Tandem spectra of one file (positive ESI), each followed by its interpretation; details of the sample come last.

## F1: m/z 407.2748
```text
{81.0690, 14} "C6H9+",
{105.0688, 17} "C8H9+",
{107.0844, 16} "C8H11+",
{119.0845, 15} "C9H11+",
{145.0995, 19} "C11H13+",
{157.0998, 17} "C12H13+",
{197.1303, 17} "C15H17+",
{213.1612, 20} "C16H21+ (loss of C8H18O5)",
{243.1352, 31},
{307.2382, 29},
{335.2331, 20} "C24H31O+ (loss of H8O4)",
{353.2433, 100} "C24H33O2+ (loss of 3 H2O)",
{371.2537, 37} "C24H35O3+ (loss of 2 H2O)",
{389.2643, 29} "C24H37O4+ (loss of H2O)"
```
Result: [M+H]+ of C24H38O5, probably 3-alpha-7-beta-12-keto, CC(CCC(=O)O)C1CCC2C3C(O)CC4CC(O)CCC4(C)C3CC(=O)C12C. It comes off at 5.7 min.
Ranked candidates for C24H38O5 [M+H]+: 73% 3-alpha-7-beta-12-keto, CC(CCC(=O)O)C1CCC2C3C(O)CC4CC(O)CCC4(C)C3CC(=O)C12C | 27% something else

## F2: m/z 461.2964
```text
{69.0692, 18} "C5H9+",
{82.0642, 8} "C5H8N+",
{84.0799, 100} "C5H10N+",
{128.0691, 6} "C6H10NO2+",
{130.0849, 18} "C6H12NO2+",
{133.0636, 6} "C9H9O+",
{208.0947, 8} "C11H14NO3+",
{274.1406, 40} "C16H20NO3+ (loss of C10H21NO2)",
{337.1719, 32} "C17H25N2O5+ (loss of C9H16)",
{375.2234, 12} "C21H31N2O4+ (loss of C5H10O)",
{393.2336, 38},
{405.2333, 13},
{443.2851, 7} "C26H39N2O4+ (loss of H2O)",
{461.2956, 22} "C26H41N2O5+ precursor"
```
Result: Best ion formula, uncertain: C26H41N2O5+. This scan alone may not settle the call. It comes off at 5.7 min.

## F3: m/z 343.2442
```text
{55.0539, 26} "C4H7+",
{67.0536, 49} "C5H7+",
{69.0692, 31} "C5H9+",
{79.0534, 36} "C6H7+",
{81.0690, 67} "C6H9+",
{91.0534, 28} "C7H7+",
{93.0689, 45} "C7H9+",
{95.0845, 59} "C7H11+",
{105.0689, 23} "C8H9+",
{109.1002, 32} "C8H13+",
{121.1000, 30} "C9H13+",
{275.1976, 56} "C18H27O2+ (loss of CH8O3)",
{293.2080, 100} "C18H29O3+ (loss of CH6O2)",
{325.2351, 24} "C19H33O4+ (loss of H2O)"
```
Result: Best ion formula, uncertain: C19H35O5+. This ion alone may not settle the call. It comes off at 6.0 min.

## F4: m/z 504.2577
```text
{67.0536, 9} "C5H7+",
{81.0690, 13} "C6H9+",
{93.0691, 14} "C7H9+",
{95.0847, 17} "C7H11+",
{105.0688, 17} "C8H9+",
{107.0846, 13} "C8H11+",
{119.0842, 16} "C9H11+",
{145.0996, 13} "C11H13+",
{159.1152, 14} "C12H15+",
{185.1310, 9} "C14H17+",
{335.2323, 13},
{353.2431, 41},
{371.2539, 100},
{424.3012, 51} "C24H42NO5+ (loss of SO3)"
```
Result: Best ion formula, uncertain: C24H42NO8S+. This scan alone may not settle the call. It comes off at 5.8 min.

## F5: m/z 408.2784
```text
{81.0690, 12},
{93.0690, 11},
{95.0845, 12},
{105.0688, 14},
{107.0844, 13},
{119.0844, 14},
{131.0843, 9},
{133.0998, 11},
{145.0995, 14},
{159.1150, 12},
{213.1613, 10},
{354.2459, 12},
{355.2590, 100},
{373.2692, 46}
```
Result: Precursor loses 3 H2O to 354.2459. Formula: undetermined. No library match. It comes off at 5.7 min.

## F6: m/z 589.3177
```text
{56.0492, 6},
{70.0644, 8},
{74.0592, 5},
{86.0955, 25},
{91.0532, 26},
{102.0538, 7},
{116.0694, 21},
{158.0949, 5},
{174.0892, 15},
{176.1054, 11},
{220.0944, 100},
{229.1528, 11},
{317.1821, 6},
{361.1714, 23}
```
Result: Low-mass fragments fit 116.0694 C5H10NO2+, 102.0538 C4H8NO2+, 86.0955 C5H12N+, 74.0592 C3H8NO+, 70.0644 C4H8N+, 56.0492 C3H6N+. Often a marker: 86.0955 (leucine or isoleucine immonium); isomers are possible. Formula: undetermined. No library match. It comes off at 5.8 min.

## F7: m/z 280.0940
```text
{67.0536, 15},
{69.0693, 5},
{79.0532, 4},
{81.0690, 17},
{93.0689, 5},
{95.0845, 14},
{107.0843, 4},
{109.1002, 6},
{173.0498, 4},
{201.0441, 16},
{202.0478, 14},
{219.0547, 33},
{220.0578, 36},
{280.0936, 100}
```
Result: Precursor loses C6H6 to 202.0478. Low-mass fragments fit 69.0693 C5H9+. Tentative formulas, best first: C12H14N3O5+ (score 0.23, explains 87%). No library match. It comes off at 5.9 min.

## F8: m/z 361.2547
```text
{55.0539, 33} "C4H7+",
{67.0536, 66} "C5H7+",
{69.0692, 35} "C5H9+",
{72.0800, 30},
{79.0534, 40} "C6H7+",
{81.0690, 90} "C6H9+",
{91.0532, 38} "C7H7+",
{93.0689, 41} "C7H9+",
{95.0845, 58} "C7H11+",
{107.0844, 28} "C8H11+",
{109.1000, 31} "C8H13+",
{121.0999, 38} "C9H13+",
{275.1975, 82} "C18H27O2+ (loss of CH10O4)",
{293.2080, 100} "C18H29O3+ (loss of CH8O3)"
```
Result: Likely formula C19H36O6 ([M+H]+, ion C19H37O6+). This scan alone may not settle the call. It comes off at 5.9 min.

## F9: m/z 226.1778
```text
{55.0539, 5} "C4H7+ (loss of C9H17NO2)",
{69.0692, 6} "C5H9+ (loss of C8H15NO2)",
{81.0690, 6} "C6H9+ (loss of C7H15NO2)",
{83.0846, 6} "C6H11+ (loss of C7H13NO2)",
{93.0688, 4} "C7H9+ (loss of C6H15NO2)",
{95.0847, 5} "C7H11+ (loss of C6H13NO2)",
{110.0954, 12} "C7H12N+ (loss of C6H12O2)",
{116.9708, 12},
{117.9783, 17},
{138.0899, 8} "C8H12NO+ (loss of C5H12O)",
{161.9676, 10},
{180.1730, 21} "C12H22N+ (loss of CH2O2)",
{208.1674, 43} "C13H22NO+ (loss of H2O)",
{226.1777, 100} "C13H24NO2+ precursor"
```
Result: Best ion formula, uncertain: C13H24NO2+. It comes off at 5.6 min.

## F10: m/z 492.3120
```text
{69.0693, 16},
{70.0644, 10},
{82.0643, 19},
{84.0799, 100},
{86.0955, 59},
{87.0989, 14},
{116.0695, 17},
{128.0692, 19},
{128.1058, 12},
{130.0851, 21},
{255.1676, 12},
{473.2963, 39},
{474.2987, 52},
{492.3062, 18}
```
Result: Best ion formula, uncertain: C27H43N2O6+. The selected precursor is its M+1 isotope peak. It comes off at 5.7 min.

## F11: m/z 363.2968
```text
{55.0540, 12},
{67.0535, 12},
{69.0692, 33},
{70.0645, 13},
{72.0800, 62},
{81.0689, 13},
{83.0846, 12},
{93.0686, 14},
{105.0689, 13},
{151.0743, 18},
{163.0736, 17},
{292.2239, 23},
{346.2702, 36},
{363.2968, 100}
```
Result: Precursor loses NH3 to 346.2702. Tentative formulas, best first: C22H39N2O2+ (score 0.75, explains 96%); C20H40N2NaO2+ (score 0.12, explains 100%); C17H39N4O4+ (score 0.11, explains 100%). If right, neutral C22H38N2O2, [M+H]+. If C22H39N2O2+: fragments: 346.2702 C22H36NO2+, 292.2239 C18H30NO2+, 163.0736 C10H11O2+, 151.0743 C9H11O2+, 105.0689 C8H9+, 93.0686 C7H9+, 83.0846 C6H11+, 81.0689 C6H9+, 72.0800 C4H10N+, 70.0645 C4H8N+, 69.0692 C5H9+, 67.0535 C5H7+, 55.0540 C4H7+. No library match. It comes off at 5.8 min.

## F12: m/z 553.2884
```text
{60.0804, 13} "C3H10N+",
{67.0537, 9},
{79.0535, 9},
{81.0689, 7},
{84.0800, 10} "C5H10N+",
{85.0275, 100},
{91.0533, 13},
{93.0688, 8},
{105.0686, 8},
{117.0685, 7},
{130.0850, 6} "C6H12NO2+",
{131.0843, 6},
{144.1006, 8} "C7H14NO2+",
{553.2877, 80} "C26H46N2NaO7S+ precursor"
```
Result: Best ion formula, uncertain: C26H46N2NaO7S+. This ion alone may not settle the call. It comes off at 5.7 min.

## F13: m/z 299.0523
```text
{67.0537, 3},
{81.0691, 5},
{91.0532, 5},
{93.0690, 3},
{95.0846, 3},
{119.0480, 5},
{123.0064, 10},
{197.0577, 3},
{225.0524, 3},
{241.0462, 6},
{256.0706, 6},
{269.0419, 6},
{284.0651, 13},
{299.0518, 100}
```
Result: Composition C16H11O6+; not identified further. This scan alone may not settle the call. It comes off at 5.7 min.

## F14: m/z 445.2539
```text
{55.0539, 15} "C4H7+",
{67.0536, 10} "C5H7+",
{69.0692, 11} "C5H9+",
{81.0690, 11} "C6H9+",
{83.0482, 30} "C5H7O+",
{93.0688, 13} "C7H9+",
{95.0845, 18} "C7H11+",
{105.0690, 11} "C8H9+",
{257.1871, 34} "C18H25O+ (loss of C8H12O5)",
{371.1815, 10} "C22H27O5+ (loss of C4H10O)",
{389.1901, 14},
{401.2267, 12},
{409.2333, 36} "C26H33O4+ (loss of 2 H2O)",
{427.2428, 100} "C26H35O5+ (loss of H2O)"
```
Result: Composition C26H37O6+; not identified further. This scan alone may not settle the call. It comes off at 5.9 min.

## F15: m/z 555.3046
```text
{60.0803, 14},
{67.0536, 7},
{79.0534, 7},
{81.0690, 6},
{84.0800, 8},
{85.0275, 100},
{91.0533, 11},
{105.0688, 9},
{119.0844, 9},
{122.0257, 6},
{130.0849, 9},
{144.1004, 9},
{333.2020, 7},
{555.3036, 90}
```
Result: Low-mass fragments fit 84.0800 C5H10N+, 60.0803 C3H10N+. Formula: undetermined. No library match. It comes off at 5.8 min.

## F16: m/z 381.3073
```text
{55.0530, 9} "C4H7+",
{69.0681, 27} "C5H9+",
{72.0789, 50} "C4H10N+",
{72.0834, 8},
{83.0834, 10},
{93.0676, 7} "C2H9N2O2+",
{135.0790, 12} "C9H11O+",
{151.0739, 12} "C9H11O2+",
{163.0735, 15} "C10H11O2+",
{275.1975, 10},
{292.2236, 11} "C18H30NO2+ (loss of C4H11NO)",
{346.2703, 26} "C22H36NO2+ (loss of H2O + NH3)",
{363.2963, 100} "C22H39N2O2+ (loss of H2O)",
{381.3068, 64} "C22H41N2O3+ precursor"
```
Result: Best ion formula, uncertain: C22H41N2O3+. It comes off at 5.8 min.

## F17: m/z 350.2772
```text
{57.0696, 3} "C4H9+",
{68.0488, 3} "C4H6N+",
{69.0692, 3} "C5H9+",
{81.0689, 3} "C6H9+",
{83.0595, 5} "C4H7N2+",
{95.0594, 43} "C5H7N2+",
{107.0592, 4} "C6H7N2+",
{122.0699, 4} "C6H8N3+",
{122.0827, 4},
{135.0903, 3} "C8H11N2+",
{277.2610, 43} "C18H33N2+ (loss of C2H3NO2)",
{304.2714, 36} "C19H34N3+ (loss of CH2O2)",
{306.2867, 5} "C19H36N3+ (loss of CO2)",
{350.2760, 100} "C20H36N3O2+ precursor"
```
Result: Likely formula C20H35N3O2 ([M+H]+, ion C20H36N3O2+). Likely class: Carboxylic acids and derivatives. It comes off at 5.7 min.

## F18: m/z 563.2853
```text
{70.0644, 32} "C4H8N+",
{85.0276, 20} "C4H5O2+",
{86.0955, 71} "C5H12N+",
{112.0747, 29} "C6H10NO+",
{116.0695, 79} "C5H10NO2+",
{120.0795, 77} "C8H10N+",
{124.1109, 24} "C8H14N+",
{169.1314, 19},
{181.1317, 58} "C10H17N2O+",
{225.1573, 73},
{253.1517, 61},
{263.1360, 100},
{356.1920, 22},
{400.2186, 49}
```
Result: Likely formula C28H42N4O6S ([M+H]+, ion C28H43N4O6S+). This scan alone may not settle the call. It comes off at 5.7 min.

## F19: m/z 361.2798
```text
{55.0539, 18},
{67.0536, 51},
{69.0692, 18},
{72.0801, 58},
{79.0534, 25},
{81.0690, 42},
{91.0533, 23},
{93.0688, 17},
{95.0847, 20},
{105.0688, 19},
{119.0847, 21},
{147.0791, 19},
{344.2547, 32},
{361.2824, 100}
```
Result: Precursor loses NH3 to 344.2547. Tentative formulas, best first: C17H37N4O4+ (score 0.90, explains 96%). If right, neutral C17H36N4O4, [M+H]+. If C17H37N4O4+: fragment formulas: 344.2547 C17H34N3O4+, 119.0847 C9H11+, 105.0688 C8H9+, 95.0847 C7H11+, 93.0688 C7H9+, 91.0533 C7H7+, 81.0690 C6H9+, 79.0534 C6H7+, 72.0801 C4H10N+, 69.0692 C5H9+, 67.0536 C5H7+, 55.0539 C4H7+. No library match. It comes off at 5.9 min.

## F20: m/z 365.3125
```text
{67.0536, 20} "C5H7+",
{70.0645, 24} "C4H8N+",
{72.0800, 100} "C4H10N+",
{79.0533, 13} "C6H7+",
{81.0690, 14} "C6H9+",
{91.0534, 18} "C7H7+",
{93.0689, 19} "C7H9+",
{95.0846, 17} "C7H11+",
{105.0687, 15} "C8H9+",
{119.0842, 14} "C9H11+",
{330.2741, 19},
{347.3015, 32} "C22H39N2O+ (loss of H2O)",
{348.2856, 24} "C22H38NO2+ (loss of NH3)",
{365.3129, 82} "C22H41N2O2+ precursor"
```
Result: Tentatively the lipid FA 18:3;O amide of putrescine (C22H40N2O2, [M+H]+). This scan alone may not settle the call. It comes off at 5.9 min.

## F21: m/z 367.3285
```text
{55.0539, 13} "C4H7+",
{67.0536, 12} "C5H7+",
{69.0692, 9} "C5H9+",
{70.0644, 8} "C4H8N+",
{72.0800, 97} "C4H10N+",
{79.0534, 10} "C6H7+",
{81.0691, 15} "C6H9+",
{93.0689, 12} "C7H9+",
{95.0846, 10} "C7H11+",
{121.0997, 8} "C9H13+",
{332.2903, 9},
{349.3165, 26},
{350.3010, 34},
{367.3277, 100} "C22H43N2O2+ precursor"
```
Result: Likely formula C22H42N2O2 ([M+H]+, ion C22H43N2O2+). This scan alone may not settle the call. It comes off at 5.8 min.

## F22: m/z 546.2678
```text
{55.0538, 3},
{57.0331, 4},
{60.0804, 16} "C3H10N+",
{67.0536, 3},
{70.0644, 4},
{81.0691, 5} "C6H9+",
{85.0275, 92} "C4H5O2+",
{86.0956, 7} "C5H12N+",
{95.0845, 4},
{107.0844, 3},
{123.0428, 59} "C7H7O2+",
{144.1000, 3},
{305.2082, 13} "C19H29O3+",
{466.3111, 100} "C26H44NO6+ (loss of SO3)"
```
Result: Likely formula C26H43NO9S ([M+H]+, ion C26H44NO9S+). This scan alone may not settle the call. It comes off at 5.6 min.
Ranked candidates for C26H43NO9S [M+H]+: 18% C[N+](C)(C)CC(CC(=O)[O-])OC(=O)CCCCCCCCCCCCc1cc(O)cc(OS(=O)(=O)O)c1 (in silico) | 82% something else

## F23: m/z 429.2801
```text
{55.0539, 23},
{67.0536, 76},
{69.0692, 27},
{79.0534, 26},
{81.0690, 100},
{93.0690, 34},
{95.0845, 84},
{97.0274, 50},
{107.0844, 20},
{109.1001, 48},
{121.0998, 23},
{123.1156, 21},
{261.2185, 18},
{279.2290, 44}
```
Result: Tentative formulas, best first: C30H37O2+ (score 0.51, explains 100%). If C30H37O2+: peaks explained: 279.2290 C18H31O2+, 261.2185 C18H29O+, 123.1156 C9H15+, 121.0998 C9H13+, 109.1001 C8H13+, 107.0844 C8H11+, 97.0274 C5H5O2+, 95.0845 C7H11+, 93.0690 C7H9+, 81.0690 C6H9+, 79.0534 C6H7+, 69.0692 C5H9+, 67.0536 C5H7+, 55.0539 C4H7+. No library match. It comes off at 5.9 min.

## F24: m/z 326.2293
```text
{69.0692, 12} "C5H9+",
{79.0534, 13} "C6H7+",
{81.0689, 13} "C6H9+",
{86.0955, 100} "C5H12N+",
{91.0534, 11} "C7H7+",
{93.0689, 18} "C7H9+",
{107.0844, 12} "C8H11+",
{132.1006, 50} "C6H14NO2+ (loss of C12H18O2)",
{133.0999, 17} "C10H13+ (loss of C8H19NO4)",
{135.1151, 9} "C10H15+ (loss of C8H17NO4)",
{177.1256, 11} "C12H17O+ (loss of C6H15NO3)",
{262.2136, 9},
{308.2189, 13} "C18H30NO3+ (loss of H2O)",
{326.2304, 18} "C18H32NO4+ precursor"
```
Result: Likely formula C18H31NO4 ([M+H]+, ion C18H32NO4+). It comes off at 5.6 min.
Ranked candidates for C18H31NO4 [M+H]+: 21% N-<9,10-dihydrojasmonoyl>-(S)-isoleucine, CCCCCC1C(=O)CCC1CC(=O)NC(C(=O)O)C(C)CC | 79% something else

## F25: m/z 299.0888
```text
{67.0536, 4} "C5H7+",
{81.0690, 4} "C6H9+",
{91.0533, 4} "C7H7+",
{119.0479, 4} "C8H7O+ (loss of C9H8O4)",
{123.0062, 8},
{184.0344, 3},
{225.0524, 4} "C14H9O3+ (loss of C3H6O2)",
{239.0676, 4} "C15H11O3+ (loss of C2H4O2)",
{241.0470, 5} "C14H9O4+ (loss of C3H6O)",
{243.0991, 5} "C15H15O3+ (loss of C2O2)",
{256.0705, 9},
{269.0410, 7},
{284.0645, 19},
{299.0880, 100} "C17H15O5+ precursor"
```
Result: Composition C17H15O5+; not identified further. This scan alone may not settle the call. It comes off at 5.7 min.

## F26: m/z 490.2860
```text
{69.0693, 8} "C5H9+",
{70.0645, 10} "C4H8N+",
{81.0690, 5} "C6H9+",
{86.0955, 100} "C5H12N+",
{95.0846, 5} "C7H11+",
{116.0694, 23} "C5H10NO2+",
{119.0844, 6} "C9H11+",
{229.1530, 5} "C11H21N2O3+",
{234.1461, 15},
{262.1406, 15},
{375.2233, 5} "C21H31N2O4+ (loss of C5H9NO2)",
{454.2907, 5},
{472.3024, 9},
{473.3217, 11}
```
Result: Likely formula C26H39N3O6 ([M+H]+, ion C26H40N3O6+). This scan alone may not settle the call. It comes off at 5.8 min.

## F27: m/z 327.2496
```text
{55.0539, 41} "C4H7+",
{67.0536, 81} "C5H7+",
{69.0691, 50} "C5H9+",
{79.0534, 65} "C6H7+",
{81.0691, 98} "C6H9+",
{91.0536, 37} "C7H7+",
{93.0689, 89} "C7H9+",
{95.0845, 86} "C7H11+",
{97.1003, 45} "C7H13+",
{107.0844, 63} "C8H11+",
{109.1001, 44} "C8H13+",
{121.0999, 100} "C9H13+",
{135.1152, 56} "C10H15+ (loss of C9H20O4)",
{277.2130, 95} "C18H29O2+ (loss of CH6O2)"
```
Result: Best ion formula, uncertain: C19H35O4+. This scan alone may not settle the call. It comes off at 5.9 min.

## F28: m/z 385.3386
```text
{55.0539, 12} "C4H7+",
{67.0536, 12} "C5H7+",
{69.0692, 8} "C5H9+",
{72.0800, 91} "C4H10N+",
{81.0690, 14} "C6H9+",
{83.0846, 5} "C6H11+",
{93.0689, 6} "C7H9+",
{95.0845, 13} "C7H11+",
{98.0590, 5} "C5H8NO+",
{109.1002, 5} "C8H13+",
{121.0999, 7} "C9H13+",
{350.3012, 47} "C22H40NO2+ (loss of H2O + NH3)",
{367.3276, 100} "C22H43N2O2+ (loss of H2O)",
{385.3378, 54} "C22H45N2O3+ precursor"
```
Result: Likely formula C22H44N2O3 ([M+H]+, ion C22H45N2O3+). This scan alone may not settle the call. It comes off at 5.8 min.

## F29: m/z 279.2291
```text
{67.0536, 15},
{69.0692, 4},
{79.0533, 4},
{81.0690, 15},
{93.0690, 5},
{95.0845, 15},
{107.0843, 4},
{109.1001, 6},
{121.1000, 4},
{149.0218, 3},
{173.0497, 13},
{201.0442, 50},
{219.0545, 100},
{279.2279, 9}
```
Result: Composition C18H31O2+; not identified further. It comes off at 5.9 min.

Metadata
Source: Mus musculus
Mass spectrometer: Q Exactive
Material: feces
Method: Q Exactive
Strain: C57BL/6J
Data set: Hyperglycemic Gut Antibiotic Resilience
